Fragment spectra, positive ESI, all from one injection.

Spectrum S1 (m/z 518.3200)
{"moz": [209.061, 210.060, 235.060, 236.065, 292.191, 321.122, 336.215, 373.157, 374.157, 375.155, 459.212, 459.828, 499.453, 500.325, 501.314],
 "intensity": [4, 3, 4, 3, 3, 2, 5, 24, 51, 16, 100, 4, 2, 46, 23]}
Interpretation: Ion formula probably C26H49NO7P+. This scan alone may not settle the call. Some main peaks are unassigned, so the spectrum may be mixed. Observed at 17.1 min.

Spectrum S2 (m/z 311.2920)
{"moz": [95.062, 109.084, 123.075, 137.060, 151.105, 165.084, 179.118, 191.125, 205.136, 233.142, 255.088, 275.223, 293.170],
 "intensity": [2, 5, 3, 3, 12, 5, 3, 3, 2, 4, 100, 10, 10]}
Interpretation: The ion is C20H39O2+. This scan alone may not settle the call. Some main peaks are unassigned, so the spectrum may be mixed. Observed at 17.1 min.

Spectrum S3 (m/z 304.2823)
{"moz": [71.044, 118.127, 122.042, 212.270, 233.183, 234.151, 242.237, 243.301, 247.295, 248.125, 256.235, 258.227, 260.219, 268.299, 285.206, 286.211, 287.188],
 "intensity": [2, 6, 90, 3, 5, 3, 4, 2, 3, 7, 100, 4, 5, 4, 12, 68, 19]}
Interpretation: Ion formula probably C17H38NO3+. This scan alone may not settle the call. Some main peaks are unassigned, so the spectrum may be mixed. Observed at 17.2 min.

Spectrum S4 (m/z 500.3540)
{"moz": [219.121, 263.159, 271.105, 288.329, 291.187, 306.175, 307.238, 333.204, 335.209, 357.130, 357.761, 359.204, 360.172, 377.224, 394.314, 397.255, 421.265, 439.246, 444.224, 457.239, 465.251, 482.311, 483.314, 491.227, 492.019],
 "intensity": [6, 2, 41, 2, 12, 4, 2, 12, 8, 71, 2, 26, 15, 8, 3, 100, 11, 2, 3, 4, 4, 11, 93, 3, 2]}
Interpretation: Ion formula probably C27H50NO7+. This scan alone may not settle the call. Observed at 17.2 min.

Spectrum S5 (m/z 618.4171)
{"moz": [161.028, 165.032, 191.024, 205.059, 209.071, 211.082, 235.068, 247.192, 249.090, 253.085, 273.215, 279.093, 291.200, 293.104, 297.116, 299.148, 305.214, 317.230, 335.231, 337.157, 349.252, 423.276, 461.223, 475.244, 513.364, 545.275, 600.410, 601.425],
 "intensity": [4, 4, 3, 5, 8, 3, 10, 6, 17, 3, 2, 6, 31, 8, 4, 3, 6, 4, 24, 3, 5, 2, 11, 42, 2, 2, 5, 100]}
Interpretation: The ion is C32H60NO10+. This scan alone may not settle the call. Observed at 17.3 min.

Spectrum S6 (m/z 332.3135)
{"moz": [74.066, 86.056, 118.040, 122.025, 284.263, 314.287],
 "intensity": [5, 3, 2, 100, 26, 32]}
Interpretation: Ion formula probably C19H42NO3+. This scan alone may not settle the call. Observed at 17.3 min.

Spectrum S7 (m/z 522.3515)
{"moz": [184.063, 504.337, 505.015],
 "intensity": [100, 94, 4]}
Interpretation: Ion formula probably C26H53NO7P+. This scan alone may not settle the call. Observed at 17.4 min.

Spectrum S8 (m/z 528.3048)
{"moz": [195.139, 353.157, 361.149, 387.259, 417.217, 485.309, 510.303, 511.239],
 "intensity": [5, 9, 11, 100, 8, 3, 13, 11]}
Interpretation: Ion formula probably C27H47NO7P+. This scan alone may not settle the call. Observed at 17.4 min.

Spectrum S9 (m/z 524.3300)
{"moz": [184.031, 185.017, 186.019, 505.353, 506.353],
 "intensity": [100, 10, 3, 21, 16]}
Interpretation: Candidate ion formulas, none certain: C25H51NO8P+, score 0.12. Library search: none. Observed at 17.5 min.

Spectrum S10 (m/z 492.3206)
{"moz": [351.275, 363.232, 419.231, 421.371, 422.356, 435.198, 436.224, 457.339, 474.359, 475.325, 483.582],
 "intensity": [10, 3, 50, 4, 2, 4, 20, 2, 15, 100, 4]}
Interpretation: Ion formula probably C28H47NO4P+. This scan alone may not settle the call. Observed at 17.5 min.

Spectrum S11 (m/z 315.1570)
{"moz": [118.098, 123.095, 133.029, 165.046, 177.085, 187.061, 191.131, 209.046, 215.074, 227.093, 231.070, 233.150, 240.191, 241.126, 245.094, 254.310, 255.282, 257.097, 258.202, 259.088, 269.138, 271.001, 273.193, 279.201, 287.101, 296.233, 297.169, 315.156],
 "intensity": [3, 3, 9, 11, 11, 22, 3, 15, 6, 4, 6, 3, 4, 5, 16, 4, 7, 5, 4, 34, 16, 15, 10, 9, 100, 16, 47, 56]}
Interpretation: Ion formula probably C19H23O4+. This scan alone may not settle the call. Observed at 17.6 min.

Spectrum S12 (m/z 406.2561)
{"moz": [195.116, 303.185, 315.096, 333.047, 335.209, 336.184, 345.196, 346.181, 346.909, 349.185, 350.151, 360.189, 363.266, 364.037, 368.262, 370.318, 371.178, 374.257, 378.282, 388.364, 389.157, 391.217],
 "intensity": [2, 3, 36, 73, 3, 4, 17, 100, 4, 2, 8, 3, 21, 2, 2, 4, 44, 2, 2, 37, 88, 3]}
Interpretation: Ion formula probably C23H36NO5+. This scan alone may not settle the call. Some main peaks are unassigned, so the spectrum may be mixed. Observed at 17.6 min.

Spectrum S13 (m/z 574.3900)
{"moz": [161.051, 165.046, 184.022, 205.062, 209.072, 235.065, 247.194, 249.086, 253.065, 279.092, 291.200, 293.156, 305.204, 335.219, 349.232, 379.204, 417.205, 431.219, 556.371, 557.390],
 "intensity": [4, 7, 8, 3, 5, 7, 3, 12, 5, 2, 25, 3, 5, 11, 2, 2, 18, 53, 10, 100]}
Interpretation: Ion formula probably C30H56NO9+. This scan alone may not settle the call. Observed at 17.6 min.

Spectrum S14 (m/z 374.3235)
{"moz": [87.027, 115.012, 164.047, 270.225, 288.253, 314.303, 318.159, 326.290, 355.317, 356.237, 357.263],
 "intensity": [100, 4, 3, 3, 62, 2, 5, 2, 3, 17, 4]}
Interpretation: Ion formula probably C21H44NO4+. This scan alone may not settle the call. Some main peaks are unassigned, so the spectrum may be mixed. Observed at 17.8 min.

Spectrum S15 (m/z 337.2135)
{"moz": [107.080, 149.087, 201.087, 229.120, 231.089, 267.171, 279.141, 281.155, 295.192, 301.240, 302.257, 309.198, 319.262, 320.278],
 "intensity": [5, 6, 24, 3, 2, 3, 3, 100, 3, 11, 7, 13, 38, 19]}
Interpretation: Losses from the precursor: HCl to 301.240. By mass alone: 107.080 C3H11N2O2+. Formula: undetermined. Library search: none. Observed at 17.9 min.

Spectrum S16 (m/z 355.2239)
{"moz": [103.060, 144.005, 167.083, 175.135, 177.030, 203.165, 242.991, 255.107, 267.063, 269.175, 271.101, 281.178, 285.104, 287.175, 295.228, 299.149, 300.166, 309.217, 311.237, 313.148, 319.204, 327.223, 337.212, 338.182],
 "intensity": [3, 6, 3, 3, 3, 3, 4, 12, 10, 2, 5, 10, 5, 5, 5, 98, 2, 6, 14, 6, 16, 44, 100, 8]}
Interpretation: Losses from the precursor: H2O to 337.212, 2 H2O to 319.204, CO2 to 311.237. Fragments: 337.212 C23H29O2+, 319.204 C23H27O+. Ion formula probably C23H31O3+. Some main peaks are unassigned, so the spectrum may be mixed. Observed at 17.9 min.

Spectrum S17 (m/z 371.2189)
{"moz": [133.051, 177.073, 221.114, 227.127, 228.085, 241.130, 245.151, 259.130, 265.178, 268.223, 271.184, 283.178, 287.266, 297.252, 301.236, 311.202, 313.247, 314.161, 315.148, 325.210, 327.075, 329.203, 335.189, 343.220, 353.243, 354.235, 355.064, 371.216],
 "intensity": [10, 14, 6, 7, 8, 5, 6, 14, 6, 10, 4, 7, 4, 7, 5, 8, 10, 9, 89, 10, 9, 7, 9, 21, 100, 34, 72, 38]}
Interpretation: Ion formula probably C23H31O4+. This scan alone may not settle the call. Some main peaks are unassigned, so the spectrum may be mixed. Observed at 17.9 min.

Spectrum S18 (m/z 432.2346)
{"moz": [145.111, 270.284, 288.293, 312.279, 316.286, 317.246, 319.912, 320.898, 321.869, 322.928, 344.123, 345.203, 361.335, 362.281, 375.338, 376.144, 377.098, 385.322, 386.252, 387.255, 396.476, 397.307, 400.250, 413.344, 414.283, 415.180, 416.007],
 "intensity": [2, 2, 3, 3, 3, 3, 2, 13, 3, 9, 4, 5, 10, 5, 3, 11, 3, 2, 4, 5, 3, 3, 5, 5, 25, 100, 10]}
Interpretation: Ion formula probably C24H34NO6+. This scan alone may not settle the call. Some main peaks are unassigned, so the spectrum may be mixed. Observed at 18.0 min.

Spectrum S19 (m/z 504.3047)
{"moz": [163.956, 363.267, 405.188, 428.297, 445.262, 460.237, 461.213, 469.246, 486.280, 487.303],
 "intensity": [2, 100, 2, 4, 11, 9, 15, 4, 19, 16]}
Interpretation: Tentatively the lipid LPE 20:3 (C25H46NO7P, [M+H]+). This scan alone may not settle the call. Observed at 18.1 min.

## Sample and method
Species: Homo sapiens
MS platform: LTQ Orbitrap Velos
Preparation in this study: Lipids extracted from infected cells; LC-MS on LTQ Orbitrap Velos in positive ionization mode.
Time: 60 h post-infection
Strain: 2B4
Method: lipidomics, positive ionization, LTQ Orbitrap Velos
Treatment: icSARS-CoV infection
Material: cells
Dose: MOI 5
Title: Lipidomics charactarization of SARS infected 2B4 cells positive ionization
